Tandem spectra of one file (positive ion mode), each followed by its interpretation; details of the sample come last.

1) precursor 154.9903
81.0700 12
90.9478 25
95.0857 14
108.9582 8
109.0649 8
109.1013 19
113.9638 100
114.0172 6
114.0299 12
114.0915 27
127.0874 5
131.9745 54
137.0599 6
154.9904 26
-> Likely iron adduct ion: FeC4H7N2O+. Confidence 0.92. Retention 603 s.

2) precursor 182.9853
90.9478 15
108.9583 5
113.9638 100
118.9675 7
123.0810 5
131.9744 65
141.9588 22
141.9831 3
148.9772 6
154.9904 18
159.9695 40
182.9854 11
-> Likely inorganic or metal-containing ion. This scan alone may not settle the call. Confidence 0.78. Retention 605 s.

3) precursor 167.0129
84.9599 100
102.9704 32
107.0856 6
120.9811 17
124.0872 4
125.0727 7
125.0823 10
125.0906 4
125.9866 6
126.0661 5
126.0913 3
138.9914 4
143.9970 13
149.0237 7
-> Likely inorganic or metal-containing ion. Confidence 0.80. Retention 606 s.

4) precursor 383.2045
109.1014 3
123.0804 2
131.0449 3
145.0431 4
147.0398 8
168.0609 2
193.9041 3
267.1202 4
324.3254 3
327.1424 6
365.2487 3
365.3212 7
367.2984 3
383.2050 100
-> Tentative composition C18H32NaO7+. Retention 634 s.

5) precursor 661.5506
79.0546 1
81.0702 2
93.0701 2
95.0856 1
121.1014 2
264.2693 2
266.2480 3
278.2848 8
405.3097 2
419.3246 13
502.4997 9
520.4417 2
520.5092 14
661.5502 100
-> [M+Na]+ of C38H74N2O5; a weak lead is 5-amino-2-(7-icosanoyloxytridecanoylamino)pentanoic acid, CCCCCCCCCCCCCCCCCCCC(=O)OC(CCCCCC)CCCCCC(=O)NC(CCCN)C(=O)O or something close to it. Another ion of the same compound would help confirm this. Confidence 0.52. Retention 642 s.
Peaks:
  79.0546 C6H7+
  81.0702 C6H9+
  93.0701 C7H9+
  95.0856 C7H11+
  121.1014 C9H13+
  264.2693 C18H34N+
  266.2480 C17H32NO+
  278.2848 C19H36N+
  405.3097 C22H42N2NaO3+
  419.3246 C23H44N2NaO3+
  502.4997 C34H64NO+
  520.5092 C34H66NO2+
  661.5502 C38H74N2NaO5+ precursor

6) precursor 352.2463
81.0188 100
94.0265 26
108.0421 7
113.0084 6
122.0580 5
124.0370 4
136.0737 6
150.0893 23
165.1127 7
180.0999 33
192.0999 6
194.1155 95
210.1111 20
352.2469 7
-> Ion C18H35NNaO4+, likely [M+Na]+ of C18H35NO4; structure open. Confidence 0.76. Retention 644 s.
Structure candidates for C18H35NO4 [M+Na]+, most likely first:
  19% CCCCCCCCC1OOC(CCCCCCCC(N)=O)O1 (in silico)
  81% not listed
Peaks:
  81.0188 CH5O4+
  94.0265 C3H5NNaO+
  108.0421 C4H7NNaO+
  122.0580 C5H9NNaO+
  124.0370 C4H7NNaO2+
  136.0737 C6H11NNaO+
  150.0893 C7H13NNaO+
  165.1127 C7H17O4+
  180.0999 C8H15NNaO2+
  192.0999 C9H15NNaO2+
  194.1155 C9H17NNaO2+
  210.1111 C9H17NNaO3+
  352.2469 C18H35NNaO4+ precursor

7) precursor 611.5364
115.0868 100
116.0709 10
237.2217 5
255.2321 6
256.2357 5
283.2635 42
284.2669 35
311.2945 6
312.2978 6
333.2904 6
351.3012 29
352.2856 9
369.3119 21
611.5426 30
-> [M+H]+ of C36H70N2O5; a weak lead is 5-amino-2-(9-tridecanoyloxyoctadecanoylamino)pentanoic acid, CCCCCCCCCCCCC(=O)OC(CCCCCCCCC)CCCCCCCC(=O)NC(CCCN)C(=O)O or something close to it. Likely class: Carboxylic acids and derivatives. Confidence 0.53. Retention 647 s.
Peaks:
  115.0868 C5H11N2O+
  116.0709 C5H10NO2+
  237.2217 C16H29O+
  255.2321 C16H31O2+
  283.2635 C18H35O2+
  311.2945 C20H39O2+
  333.2904 C21H37N2O+
  351.3012 C21H39N2O2+
  352.2856 C21H38NO3+
  369.3119 C21H41N2O3+
  611.5426 C36H71N2O5+ precursor

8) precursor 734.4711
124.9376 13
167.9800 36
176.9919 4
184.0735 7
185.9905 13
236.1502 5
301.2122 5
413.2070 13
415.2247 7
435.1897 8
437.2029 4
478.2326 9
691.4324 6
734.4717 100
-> Unknown. Retention 647 s.

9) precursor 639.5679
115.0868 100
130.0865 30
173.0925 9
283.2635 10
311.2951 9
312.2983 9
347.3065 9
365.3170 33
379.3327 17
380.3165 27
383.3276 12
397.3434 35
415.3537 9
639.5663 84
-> [M+H]+ of C38H74N2O5; a weak lead is 5-amino-2-(7-icosanoyloxytridecanoylamino)pentanoic acid, CCCCCCCCCCCCCCCCCCCC(=O)OC(CCCCCC)CCCCCC(=O)NC(CCCN)C(=O)O or something close to it. Likely class: Carboxylic acids and derivatives. Confidence 0.53. Retention 649 s.
Peaks:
  115.0868 C5H11N2O+
  130.0865 C6H12NO2+
  173.0925 C7H13N2O3+
  283.2635 C18H35O2+
  311.2951 C20H39O2+
  347.3065 C22H39N2O+
  365.3170 C22H41N2O2+
  379.3327 C23H43N2O2+
  380.3165 C23H42NO3+
  383.3276 C22H43N2O3+
  397.3434 C23H45N2O3+
  415.3537 C23H47N2O4+
  639.5663 C38H75N2O5+ precursor

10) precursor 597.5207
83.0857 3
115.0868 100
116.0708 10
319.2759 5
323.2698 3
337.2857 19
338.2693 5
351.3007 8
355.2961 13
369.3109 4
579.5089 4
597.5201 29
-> Ion C35H69N2O5+, likely [M+H]+ of C35H68N2O5; structure open. Likely class: Carboxylic acids and derivatives. Confidence 0.97. Retention 652 s.
Structure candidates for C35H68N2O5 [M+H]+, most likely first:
  10% CCCCCCCCCCCCC(CC(=O)NC(CCCN)C(=O)O)OC(=O)CCCCCCCCCCCC(C)C (in silico)
  5% CC(C)CCCCCCCCCCCC(=O)OC(CCCCCCCCCC(C)C)CC(=O)NC(CCCN)C(=O)O (in silico)
  3% CCCCCCCCCCCCCCC(=O)OC(CCCCCCC)CCCCCCC(=O)NC(CCCN)C(=O)O
  3% 5-amino-2-(9-undecanoyloxynonadecanoylamino)pentanoic acid, CCCCCCCCCCC(=O)OC(CCCCCCCCCC)CCCCCCCC(=O)NC(CCCN)C(=O)O
  79% not listed
Peaks:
  115.0868 C5H11N2O+
  116.0708 C5H10NO2+
  337.2857 C20H37N2O2+
  338.2693 C20H36NO3+
  351.3007 C21H39N2O2+
  355.2961 C20H39N2O3+
  369.3109 C21H41N2O3+
  597.5201 C35H69N2O5+ precursor

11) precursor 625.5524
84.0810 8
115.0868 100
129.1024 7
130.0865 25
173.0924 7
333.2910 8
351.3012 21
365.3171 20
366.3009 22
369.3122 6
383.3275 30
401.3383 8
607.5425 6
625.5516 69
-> Ion C37H73N2O5+, likely [M+H]+ of C37H72N2O5; structure open. Likely class: Carboxylic acids and derivatives. Confidence 0.99. Retention 657 s.
Structure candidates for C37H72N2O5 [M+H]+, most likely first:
  14% Ornithine-containing lipid, CC(C)CCCCCCCCCCCC(=O)OC(CCCCCCCCCCCC(C)C)CC(=O)NC(CCCN)C(=O)O
  4% CCCCCCCCCCCCCCCC(=O)OC(CCCCCCCC)CCCCCCC(=O)NC(CCCN)C(=O)O
  82% not listed
Peaks:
  84.0810 C5H10N+
  115.0868 C5H11N2O+
  129.1024 C6H13N2O+
  130.0865 C6H12NO2+
  173.0924 C7H13N2O3+
  333.2910 C21H37N2O+
  351.3012 C21H39N2O2+
  365.3171 C22H41N2O2+
  366.3009 C22H40NO3+
  369.3122 C21H41N2O3+
  383.3275 C22H43N2O3+
  401.3383 C22H45N2O4+
  607.5425 C37H71N2O4+
  625.5516 C37H73N2O5+ precursor

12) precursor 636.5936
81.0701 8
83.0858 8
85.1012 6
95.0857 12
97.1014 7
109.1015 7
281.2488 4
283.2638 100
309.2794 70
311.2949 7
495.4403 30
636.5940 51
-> Ion C40H78NO4+, likely [M]+ of C40H78NO4; structure open. Likely class: Fatty Acyls. Confidence 0.80. Retention 660 s.
Structure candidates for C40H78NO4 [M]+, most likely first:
  21% CCCCCCCCC=CCCCCCCCC(=O)OCC[N+](C)(C)CCOC(=O)CCCCCCCCCCCCCCC (in silico)
  79% not listed
Peaks:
  81.0701 C6H9+
  83.0858 C6H11+
  85.1012 C6H13+
  95.0857 C7H11+
  97.1014 C7H13+
  109.1015 C8H13+
  283.2638 C18H35O2+
  309.2794 C20H37O2+
  311.2949 C20H39O2+
  495.4403 C31H59O4+
  636.5940 C40H78NO4+ precursor

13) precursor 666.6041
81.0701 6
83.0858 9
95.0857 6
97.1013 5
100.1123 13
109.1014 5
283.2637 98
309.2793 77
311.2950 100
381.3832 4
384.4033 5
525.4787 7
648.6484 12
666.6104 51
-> Formula candidates: C41H80NO5+, score 0.81. Under C41H80NO5+: main product ions: 311.2950 C20H39O2+, 309.2793 C20H37O2+, 283.2637 C18H35O2+, 109.1014 C8H13+, 97.1013 C7H13+, 95.0857 C7H11+, 83.0858 C6H11+, 81.0701 C6H9+. Retention 661 s.

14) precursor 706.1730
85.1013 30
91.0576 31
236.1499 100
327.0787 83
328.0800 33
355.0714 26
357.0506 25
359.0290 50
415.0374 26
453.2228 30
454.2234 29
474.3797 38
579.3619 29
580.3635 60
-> Likely siloxane background ion. This scan alone may not settle the call. Confidence 0.93. Retention 662 s.

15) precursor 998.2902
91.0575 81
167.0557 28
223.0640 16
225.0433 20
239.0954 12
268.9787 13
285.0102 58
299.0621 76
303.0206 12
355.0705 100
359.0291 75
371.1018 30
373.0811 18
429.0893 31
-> Likely siloxane background ion. Confidence 0.95. Retention 663 s.

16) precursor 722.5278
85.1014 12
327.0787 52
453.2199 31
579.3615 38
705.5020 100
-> Tentative composition C45H73NO4P+. Confidence 0.51. Retention 665 s.
Structure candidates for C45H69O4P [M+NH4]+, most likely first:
  20% tris(4-nonylphenyl) phosphate, CCCCCCCCCc1ccc(OP(=O)(Oc2ccc(CCCCCCCCC)cc2)Oc2ccc(CCCCCCCCC)cc2)cc1
  5% tris(2-nonylphenyl) phosphate, CCCCCCCCCc1ccccc1OP(=O)(Oc1ccccc1CCCCCCCCC)Oc1ccccc1CCCCCCCCC
  3% (3-nonylphenyl) bis(4-nonylphenyl) phosphate, CCCCCCCCCc1ccc(OP(=O)(Oc2ccc(CCCCCCCCC)cc2)Oc2cccc(CCCCCCCCC)c2)cc1
  3% CC(C)CCCCCCc1ccc(OP(=O)(Oc2ccc(CCCCCCC(C)C)cc2)Oc2ccc(CCCCCCC(C)C)cc2)cc1 (in silico)
  69% not listed
Peaks:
  85.1014 C6H13+
  327.0787 C18H16O4P+
  453.2199 C27H34O4P+
  579.3615 C36H52O4P+
  705.5020 C45H70O4P+

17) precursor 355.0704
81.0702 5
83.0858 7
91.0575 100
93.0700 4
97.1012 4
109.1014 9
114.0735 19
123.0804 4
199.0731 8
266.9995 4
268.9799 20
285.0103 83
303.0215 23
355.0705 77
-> By mass alone: 109.1014 C8H13+, 83.0858 C6H11+, 81.0702 C6H9+. Retention 672 s.

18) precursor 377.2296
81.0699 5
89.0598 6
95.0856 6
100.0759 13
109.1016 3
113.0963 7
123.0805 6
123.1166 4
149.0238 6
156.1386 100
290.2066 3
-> By mass alone: 156.1386 C9H18NO+, 123.0805 C8H11O+, 113.0963 C7H13O+, 100.0759 C5H10NO+, 95.0856 C7H11+, 89.0598 C4H9O2+, 81.0699 C6H9+. Formula candidates: C17H33N2O7+, score 0.18. Retention 674 s.

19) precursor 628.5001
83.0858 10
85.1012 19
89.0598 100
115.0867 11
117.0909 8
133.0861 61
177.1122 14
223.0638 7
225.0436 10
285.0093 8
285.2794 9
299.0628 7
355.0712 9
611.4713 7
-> [M+NH4]+ of C32H66O10; a weak lead is CCCCCCCCCCCCCCOCCOCCOCCOCCOCCOCCOCCOCCOCCO or something close to it. Likely class: Organooxygen compounds. This scan alone may not settle the call. Confidence 0.51. Retention 679 s.
Peaks:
  83.0858 C6H11+
  85.1012 C6H13+
  89.0598 C4H9O2+
  117.0909 C6H13O2+
  133.0861 C6H13O3+
  177.1122 C8H17O4+
  285.2794 C18H37O2+

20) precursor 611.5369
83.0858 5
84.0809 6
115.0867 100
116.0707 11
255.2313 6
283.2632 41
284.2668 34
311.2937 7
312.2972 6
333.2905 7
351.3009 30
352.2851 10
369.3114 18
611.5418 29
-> [M+H]+ of C36H70N2O5; a weak lead is 5-amino-2-(9-tridecanoyloxyoctadecanoylamino)pentanoic acid, CCCCCCCCCCCCC(=O)OC(CCCCCCCCC)CCCCCCCC(=O)NC(CCCN)C(=O)O or something close to it. Likely class: Carboxylic acids and derivatives. Confidence 0.53. Retention 679 s.
Peaks:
  83.0858 C6H11+
  84.0809 C5H10N+
  115.0867 C5H11N2O+
  116.0707 C5H10NO2+
  255.2313 C16H31O2+
  283.2632 C18H35O2+
  333.2905 C21H37N2O+
  351.3009 C21H39N2O2+
  352.2851 C21H38NO3+
  369.3114 C21H41N2O3+
  611.5418 C36H71N2O5+ precursor

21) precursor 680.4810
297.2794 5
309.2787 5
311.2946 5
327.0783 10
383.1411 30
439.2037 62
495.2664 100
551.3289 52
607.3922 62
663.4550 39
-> [M+NH4]+ of C42H63O4P, probably Tris(2,4-di-tert-butylphenyl)phosphate, CC(C)(C)c1ccc(OP(=O)(Oc2ccc(C(C)(C)C)cc2C(C)(C)C)Oc2ccc(C(C)(C)C)cc2C(C)(C)C)c(C(C)(C)C)c1. Likely class: Organic phosphoric acids and derivatives. Confidence 0.83. Retention 685 s.
Structure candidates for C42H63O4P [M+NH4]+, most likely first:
  83% Tris(2,4-di-tert-butylphenyl)phosphate, CC(C)(C)c1ccc(OP(=O)(Oc2ccc(C(C)(C)C)cc2C(C)(C)C)Oc2ccc(C(C)(C)C)cc2C(C)(C)C)c(C(C)(C)C)c1
  17% not listed
Peaks:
  327.0783 C18H16O4P+
  383.1411 C22H24O4P+
  439.2037 C26H32O4P+
  495.2664 C30H40O4P+
  551.3289 C34H48O4P+
  607.3922 C38H56O4P+
  663.4550 C42H64O4P+

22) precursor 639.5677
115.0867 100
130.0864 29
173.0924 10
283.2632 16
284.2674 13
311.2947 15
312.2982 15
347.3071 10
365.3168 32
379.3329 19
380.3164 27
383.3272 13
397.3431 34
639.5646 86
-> [M+H]+ of C38H74N2O5; a weak lead is 5-amino-2-(7-icosanoyloxytridecanoylamino)pentanoic acid, CCCCCCCCCCCCCCCCCCCC(=O)OC(CCCCCC)CCCCCC(=O)NC(CCCN)C(=O)O or something close to it. Likely class: Carboxylic acids and derivatives. Confidence 0.53. Retention 693 s.
Peaks:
  115.0867 C5H11N2O+
  130.0864 C6H12NO2+
  173.0924 C7H13N2O3+
  283.2632 C18H35O2+
  311.2947 C20H39O2+
  347.3071 C22H39N2O+
  365.3168 C22H41N2O2+
  379.3329 C23H43N2O2+
  380.3164 C23H42NO3+
  383.3272 C22H43N2O3+
  397.3431 C23H45N2O3+
  639.5646 C38H75N2O5+ precursor

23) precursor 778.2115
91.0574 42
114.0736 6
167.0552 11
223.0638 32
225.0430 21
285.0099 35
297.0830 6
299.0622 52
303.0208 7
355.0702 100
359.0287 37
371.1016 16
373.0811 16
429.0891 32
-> Likely siloxane background ion. Confidence 0.95. Retention 699 s.

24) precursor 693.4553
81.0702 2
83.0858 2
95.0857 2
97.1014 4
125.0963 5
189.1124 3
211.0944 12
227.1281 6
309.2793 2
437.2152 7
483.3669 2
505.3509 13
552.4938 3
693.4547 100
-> Tentative composition C37H66NaO10+. Retention 701 s.
Peaks:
  81.0702 C6H9+
  83.0858 C6H11+
  95.0857 C7H11+
  97.1014 C7H13+
  125.0963 C8H13O+
  189.1124 C9H17O4+
  211.0944 C9H16NaO4+
  227.1281 C12H19O4+
  309.2793 C20H37O2+
  437.2152 C21H34NaO8+
  483.3669 C26H52NaO6+
  505.3509 C28H50NaO6+
  693.4547 C37H66NaO10+ precursor

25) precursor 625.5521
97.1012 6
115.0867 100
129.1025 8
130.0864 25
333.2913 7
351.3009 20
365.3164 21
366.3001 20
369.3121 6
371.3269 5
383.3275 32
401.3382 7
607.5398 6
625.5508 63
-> Ion C37H73N2O5+, likely [M+H]+ of C37H72N2O5; structure open. Likely class: Carboxylic acids and derivatives. Confidence 0.99. Retention 708 s.
Structure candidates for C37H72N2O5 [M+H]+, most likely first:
  14% Ornithine-containing lipid, CC(C)CCCCCCCCCCCC(=O)OC(CCCCCCCCCCCC(C)C)CC(=O)NC(CCCN)C(=O)O
  4% CCCCCCCCCCCCCCCC(=O)OC(CCCCCCCC)CCCCCCC(=O)NC(CCCN)C(=O)O
  82% not listed
Peaks:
  97.1012 C7H13+
  115.0867 C5H11N2O+
  129.1025 C6H13N2O+
  130.0864 C6H12NO2+
  333.2913 C21H37N2O+
  351.3009 C21H39N2O2+
  365.3164 C22H41N2O2+
  366.3001 C22H40NO3+
  369.3121 C21H41N2O3+
  371.3269 C21H43N2O3+
  383.3275 C22H43N2O3+
  401.3382 C22H45N2O4+
  625.5508 C37H73N2O5+ precursor

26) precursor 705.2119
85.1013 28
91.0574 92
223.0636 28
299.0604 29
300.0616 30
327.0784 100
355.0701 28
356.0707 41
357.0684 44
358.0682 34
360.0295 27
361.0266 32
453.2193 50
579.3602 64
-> By mass alone: 85.1013 C6H13+. Retention 719 s.

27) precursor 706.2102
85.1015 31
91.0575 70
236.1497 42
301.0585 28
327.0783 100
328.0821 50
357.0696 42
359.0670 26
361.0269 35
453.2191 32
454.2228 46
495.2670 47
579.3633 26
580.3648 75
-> By mass alone: 85.1015 C6H13+. Retention 720 s.

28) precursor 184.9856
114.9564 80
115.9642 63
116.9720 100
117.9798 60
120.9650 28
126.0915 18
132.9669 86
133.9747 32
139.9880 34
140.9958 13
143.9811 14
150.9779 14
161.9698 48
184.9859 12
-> Likely inorganic or metal-containing ion. Confidence 0.80. Retention 721 s.

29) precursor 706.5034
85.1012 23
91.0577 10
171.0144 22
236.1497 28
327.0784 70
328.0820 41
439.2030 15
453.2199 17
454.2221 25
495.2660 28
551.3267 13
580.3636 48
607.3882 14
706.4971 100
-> By mass alone: 85.1012 C6H13+. Retention 721 s.

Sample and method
MS platform: Q Exactive
Run type: blank
Project: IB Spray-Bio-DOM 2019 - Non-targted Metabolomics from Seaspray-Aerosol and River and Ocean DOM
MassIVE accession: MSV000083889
